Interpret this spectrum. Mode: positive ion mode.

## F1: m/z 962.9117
88.1131 [2]
102.1286 [9]
577.5165 [3]
603.5310 [26]
605.5479 [38] (C39H73O4+)
607.5657 [4] (C39H75O4+)
631.5608 [4]
904.8272 [25] (C57H110NO6+ loss of C4H10)
948.7571 [4]
948.7952 [3]
948.8892 [100] (C60H118NO6+ loss of CH2)
962.9018 [39] (C61H120NO6+ precursor)
Call: Tentative composition C61H120NO6+. RT = 10.9 min

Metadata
Source: Homo sapiens
Material: plasma
Data set: Metabolomics Workbench ST000668 - GNPS - Diet manipulation on the lipidome
Accession: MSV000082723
